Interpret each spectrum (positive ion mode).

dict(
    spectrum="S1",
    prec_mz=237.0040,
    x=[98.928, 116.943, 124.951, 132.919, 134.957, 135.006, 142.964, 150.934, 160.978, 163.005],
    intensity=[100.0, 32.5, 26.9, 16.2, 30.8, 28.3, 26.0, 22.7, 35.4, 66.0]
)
Likely inorganic or metal-containing ion. Confidence 0.80. Eluted at 124 s.

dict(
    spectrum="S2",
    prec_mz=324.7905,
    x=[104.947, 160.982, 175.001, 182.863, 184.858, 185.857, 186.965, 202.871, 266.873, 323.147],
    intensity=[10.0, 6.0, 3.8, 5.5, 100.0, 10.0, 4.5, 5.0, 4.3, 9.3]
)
Likely inorganic or metal-containing ion. Confidence 0.80. Eluted at 428 s.

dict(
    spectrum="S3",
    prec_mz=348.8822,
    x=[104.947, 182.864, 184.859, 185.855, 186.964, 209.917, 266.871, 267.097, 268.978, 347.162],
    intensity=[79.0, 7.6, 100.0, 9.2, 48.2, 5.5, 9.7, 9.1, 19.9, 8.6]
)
Likely inorganic or metal-containing ion. Confidence 0.80. Eluted at 430 s.

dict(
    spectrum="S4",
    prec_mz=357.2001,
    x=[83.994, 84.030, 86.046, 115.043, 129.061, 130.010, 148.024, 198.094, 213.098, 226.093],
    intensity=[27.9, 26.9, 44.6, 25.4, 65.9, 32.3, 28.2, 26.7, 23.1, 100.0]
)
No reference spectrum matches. Formula: undetermined. Eluted at 152 s.

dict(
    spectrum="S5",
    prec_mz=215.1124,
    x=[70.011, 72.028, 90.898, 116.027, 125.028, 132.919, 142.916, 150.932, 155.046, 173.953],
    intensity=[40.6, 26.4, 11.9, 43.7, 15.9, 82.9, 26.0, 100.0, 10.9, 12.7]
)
Likely inorganic or metal-containing ion. Confidence 0.80. Eluted at 24 s.

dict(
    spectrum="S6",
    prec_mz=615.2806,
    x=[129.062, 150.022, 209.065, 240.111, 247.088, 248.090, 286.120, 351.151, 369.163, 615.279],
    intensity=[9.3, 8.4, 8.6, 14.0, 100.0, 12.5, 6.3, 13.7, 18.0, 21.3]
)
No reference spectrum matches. Tentative formulas, best first: C35H37F2N4O4+ (95% of fragment height); C32H38F3N4O5+ (95% of fragment height). Eluted at 116 s.

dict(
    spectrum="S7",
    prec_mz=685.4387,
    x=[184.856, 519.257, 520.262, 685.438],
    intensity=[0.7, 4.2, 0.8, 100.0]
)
Best ion formula, uncertain: C42H63NaO4P+. This ion alone may not settle the call. Eluted at 440 s.

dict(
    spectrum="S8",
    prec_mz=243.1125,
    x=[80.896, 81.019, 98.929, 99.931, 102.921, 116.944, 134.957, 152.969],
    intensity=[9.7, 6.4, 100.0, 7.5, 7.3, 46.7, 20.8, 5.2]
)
Likely inorganic or metal-containing ion. Confidence 0.80. Eluted at 294 s.

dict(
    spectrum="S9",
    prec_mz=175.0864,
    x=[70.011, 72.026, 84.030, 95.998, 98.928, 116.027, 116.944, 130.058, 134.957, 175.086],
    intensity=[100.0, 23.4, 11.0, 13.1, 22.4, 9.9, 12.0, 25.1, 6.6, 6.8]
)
Likely inorganic or metal-containing ion. A better scan would help confirm this. Confidence 0.73. Eluted at 18 s.

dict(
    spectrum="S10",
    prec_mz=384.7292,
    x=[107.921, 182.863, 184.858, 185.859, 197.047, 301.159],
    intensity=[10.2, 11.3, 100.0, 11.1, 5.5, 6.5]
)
Likely inorganic or metal-containing ion. Confidence 0.80. Eluted at 392 s.

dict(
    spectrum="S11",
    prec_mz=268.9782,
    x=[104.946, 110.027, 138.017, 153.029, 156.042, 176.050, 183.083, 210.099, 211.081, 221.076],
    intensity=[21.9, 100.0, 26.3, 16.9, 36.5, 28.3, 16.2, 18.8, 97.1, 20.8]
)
Likely inorganic or metal-containing ion. A better scan would help confirm this. Confidence 0.72. Eluted at 15 s.

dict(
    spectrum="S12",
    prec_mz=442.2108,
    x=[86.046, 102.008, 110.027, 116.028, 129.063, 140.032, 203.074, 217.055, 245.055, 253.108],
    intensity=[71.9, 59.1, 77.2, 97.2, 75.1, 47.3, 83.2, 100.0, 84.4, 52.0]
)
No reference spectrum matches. Formula: undetermined. Eluted at 163 s.

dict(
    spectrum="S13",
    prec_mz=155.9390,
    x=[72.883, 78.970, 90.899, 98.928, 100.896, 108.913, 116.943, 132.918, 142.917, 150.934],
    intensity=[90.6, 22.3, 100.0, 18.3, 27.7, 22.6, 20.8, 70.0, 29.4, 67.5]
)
Likely inorganic or metal-containing ion. Confidence 0.80. Eluted at 9 s.

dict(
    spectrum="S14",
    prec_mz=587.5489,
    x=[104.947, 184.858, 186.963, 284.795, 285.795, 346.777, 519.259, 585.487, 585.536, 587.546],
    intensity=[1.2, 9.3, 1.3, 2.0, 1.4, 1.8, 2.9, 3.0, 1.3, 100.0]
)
Likely inorganic or metal-containing ion. Confidence 0.80. Eluted at 422 s.

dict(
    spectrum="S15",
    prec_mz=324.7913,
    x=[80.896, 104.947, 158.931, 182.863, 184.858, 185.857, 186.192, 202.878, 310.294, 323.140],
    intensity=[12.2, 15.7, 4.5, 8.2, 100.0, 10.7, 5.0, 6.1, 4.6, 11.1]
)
Likely inorganic or metal-containing ion. Confidence 0.80. Eluted at 390 s.

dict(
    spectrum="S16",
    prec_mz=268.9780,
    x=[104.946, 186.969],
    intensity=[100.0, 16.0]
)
Likely inorganic or metal-containing ion. A better scan would help confirm this. Confidence 0.77. Eluted at 339 s.

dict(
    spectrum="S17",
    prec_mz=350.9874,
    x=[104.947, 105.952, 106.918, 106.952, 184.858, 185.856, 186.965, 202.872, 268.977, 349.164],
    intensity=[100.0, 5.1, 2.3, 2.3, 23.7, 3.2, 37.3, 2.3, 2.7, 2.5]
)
Likely inorganic or metal-containing ion. Confidence 0.80. Eluted at 362 s.

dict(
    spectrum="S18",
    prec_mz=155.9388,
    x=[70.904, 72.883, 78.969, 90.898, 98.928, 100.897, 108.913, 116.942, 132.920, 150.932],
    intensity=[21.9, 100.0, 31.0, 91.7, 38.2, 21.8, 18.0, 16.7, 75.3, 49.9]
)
Likely inorganic or metal-containing ion. Confidence 0.80. Eluted at 45 s.

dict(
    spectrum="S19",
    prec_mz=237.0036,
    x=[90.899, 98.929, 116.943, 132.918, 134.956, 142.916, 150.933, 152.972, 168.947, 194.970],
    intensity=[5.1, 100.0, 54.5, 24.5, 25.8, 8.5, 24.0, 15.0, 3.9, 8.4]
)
Likely inorganic or metal-containing ion. Confidence 0.80. Eluted at 10 s.

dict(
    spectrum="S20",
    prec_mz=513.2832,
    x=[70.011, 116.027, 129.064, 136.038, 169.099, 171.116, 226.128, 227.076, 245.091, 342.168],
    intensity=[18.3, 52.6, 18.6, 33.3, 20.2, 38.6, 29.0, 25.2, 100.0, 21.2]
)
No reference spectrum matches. Formula: undetermined. Eluted at 198 s.

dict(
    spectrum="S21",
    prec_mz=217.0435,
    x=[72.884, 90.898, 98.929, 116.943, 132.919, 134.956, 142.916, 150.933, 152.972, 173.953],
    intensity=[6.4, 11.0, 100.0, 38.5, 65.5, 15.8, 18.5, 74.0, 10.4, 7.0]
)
Likely inorganic or metal-containing ion. Confidence 0.80. Eluted at 136 s.

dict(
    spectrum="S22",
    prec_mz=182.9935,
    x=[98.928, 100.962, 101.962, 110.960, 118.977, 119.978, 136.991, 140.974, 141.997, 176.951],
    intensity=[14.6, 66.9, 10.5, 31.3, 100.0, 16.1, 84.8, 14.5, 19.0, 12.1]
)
Likely inorganic or metal-containing ion. Confidence 0.80. Eluted at 12 s.

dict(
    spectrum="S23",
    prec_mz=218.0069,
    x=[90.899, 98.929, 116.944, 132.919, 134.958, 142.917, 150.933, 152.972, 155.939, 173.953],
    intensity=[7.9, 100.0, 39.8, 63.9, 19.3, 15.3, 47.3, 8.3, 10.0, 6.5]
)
Likely inorganic or metal-containing ion. Confidence 0.80. Eluted at 12 s.

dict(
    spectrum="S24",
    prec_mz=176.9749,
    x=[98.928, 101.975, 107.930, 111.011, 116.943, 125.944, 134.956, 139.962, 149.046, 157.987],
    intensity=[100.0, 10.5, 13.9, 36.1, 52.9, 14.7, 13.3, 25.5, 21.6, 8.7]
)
Likely inorganic or metal-containing ion. Confidence 0.80. Eluted at 134 s.

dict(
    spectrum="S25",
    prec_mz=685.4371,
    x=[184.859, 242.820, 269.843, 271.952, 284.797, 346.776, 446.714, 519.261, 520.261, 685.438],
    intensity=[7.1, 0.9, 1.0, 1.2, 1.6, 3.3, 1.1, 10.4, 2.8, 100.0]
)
Best ion formula, uncertain: C42H63NaO4P+. This ion alone may not settle the call. Eluted at 408 s.

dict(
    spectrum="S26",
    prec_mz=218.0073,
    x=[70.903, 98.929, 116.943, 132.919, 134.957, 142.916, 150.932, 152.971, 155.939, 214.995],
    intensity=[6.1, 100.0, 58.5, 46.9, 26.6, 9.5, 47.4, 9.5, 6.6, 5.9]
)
Likely inorganic or metal-containing ion. Confidence 0.80. Eluted at 75 s.

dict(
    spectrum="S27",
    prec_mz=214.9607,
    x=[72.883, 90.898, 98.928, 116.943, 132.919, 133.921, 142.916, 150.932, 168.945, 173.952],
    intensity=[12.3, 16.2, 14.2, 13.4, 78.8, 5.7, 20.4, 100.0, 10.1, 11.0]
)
Likely inorganic or metal-containing ion. Confidence 0.80. Eluted at 111 s.

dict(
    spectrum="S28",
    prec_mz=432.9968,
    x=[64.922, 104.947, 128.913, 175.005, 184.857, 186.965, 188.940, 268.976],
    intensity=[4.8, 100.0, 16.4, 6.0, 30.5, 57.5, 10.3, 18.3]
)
Likely inorganic or metal-containing ion. Confidence 0.80. Eluted at 356 s.

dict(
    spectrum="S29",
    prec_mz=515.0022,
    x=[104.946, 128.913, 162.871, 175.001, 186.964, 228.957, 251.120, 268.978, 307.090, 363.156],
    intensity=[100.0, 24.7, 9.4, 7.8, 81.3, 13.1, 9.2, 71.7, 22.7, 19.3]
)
Likely inorganic or metal-containing ion. Confidence 0.80. Eluted at 345 s.

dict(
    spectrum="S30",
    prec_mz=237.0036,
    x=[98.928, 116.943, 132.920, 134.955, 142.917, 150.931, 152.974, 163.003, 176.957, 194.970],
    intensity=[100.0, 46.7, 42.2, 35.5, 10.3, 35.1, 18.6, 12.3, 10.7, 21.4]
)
Likely inorganic or metal-containing ion. Confidence 0.80. Eluted at 62 s.

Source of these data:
Organism: Bacteroides thetaiotaomicron
MS platform: impact HD
Study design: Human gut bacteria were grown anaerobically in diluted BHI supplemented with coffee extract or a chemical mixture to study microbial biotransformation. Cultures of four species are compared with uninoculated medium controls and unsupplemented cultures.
Extract: 50% methanol-water
Medium: diluted BHI
Treatment: coffee extract
Setting: anaerobic
Strain: VPI-5482
Time: 48 h
Study: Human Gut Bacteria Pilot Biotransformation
